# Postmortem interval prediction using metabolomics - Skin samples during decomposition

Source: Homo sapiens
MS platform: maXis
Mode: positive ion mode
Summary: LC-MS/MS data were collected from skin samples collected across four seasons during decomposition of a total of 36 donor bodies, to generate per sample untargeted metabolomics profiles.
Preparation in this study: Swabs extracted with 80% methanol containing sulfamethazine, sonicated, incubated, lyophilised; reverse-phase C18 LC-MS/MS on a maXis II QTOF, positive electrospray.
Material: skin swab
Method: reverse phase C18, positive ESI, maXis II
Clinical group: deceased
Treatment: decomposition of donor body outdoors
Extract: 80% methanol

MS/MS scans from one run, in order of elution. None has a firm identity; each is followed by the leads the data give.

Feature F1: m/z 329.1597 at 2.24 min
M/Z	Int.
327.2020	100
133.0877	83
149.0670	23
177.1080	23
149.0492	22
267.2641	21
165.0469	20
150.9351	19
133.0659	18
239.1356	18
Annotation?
Best ion formula, uncertain: C16H25O7+. This scan alone may not settle the call. Much of the strong signal is not assigned to this ion.

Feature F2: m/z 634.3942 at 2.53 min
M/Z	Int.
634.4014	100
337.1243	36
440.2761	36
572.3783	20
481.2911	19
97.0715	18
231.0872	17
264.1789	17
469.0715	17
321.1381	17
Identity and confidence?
Ranked ion formulas (unconfirmed): C35H56NO9+, score 0.17.

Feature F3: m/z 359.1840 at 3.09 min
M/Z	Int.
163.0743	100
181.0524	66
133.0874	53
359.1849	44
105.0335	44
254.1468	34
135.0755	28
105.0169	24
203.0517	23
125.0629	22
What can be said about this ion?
Best ion formula, uncertain: C21H27O5+. Much of the strong signal is not assigned to this ion.

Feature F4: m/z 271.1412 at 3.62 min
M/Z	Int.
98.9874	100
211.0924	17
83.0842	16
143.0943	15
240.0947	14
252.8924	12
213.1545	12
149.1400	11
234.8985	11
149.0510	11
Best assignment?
By mass alone: 149.1400 C5H17N4O+, 83.0842 C6H11+.

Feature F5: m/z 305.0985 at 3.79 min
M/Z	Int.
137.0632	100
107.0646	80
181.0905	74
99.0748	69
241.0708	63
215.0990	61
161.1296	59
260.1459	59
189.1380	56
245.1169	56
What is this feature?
Ranked ion formulas (unconfirmed): C12H21N2O3S2+, score 0.13.

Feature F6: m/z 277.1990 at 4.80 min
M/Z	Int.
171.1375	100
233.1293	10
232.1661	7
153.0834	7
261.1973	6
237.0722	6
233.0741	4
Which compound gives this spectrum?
Ranked ion formulas (unconfirmed): C14H29O5+, score 0.34.

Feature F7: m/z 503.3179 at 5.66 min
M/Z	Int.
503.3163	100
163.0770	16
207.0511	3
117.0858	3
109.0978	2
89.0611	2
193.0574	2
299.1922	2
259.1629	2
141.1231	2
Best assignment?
Best ion formula, uncertain: C26H48O7P+. Another ion of the same compound would help confirm this.

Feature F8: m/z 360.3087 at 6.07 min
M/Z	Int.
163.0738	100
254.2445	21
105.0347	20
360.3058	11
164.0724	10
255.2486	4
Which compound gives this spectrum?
Ion formula C20H42NO4+; adduct and structure open. This scan alone may not settle the call.
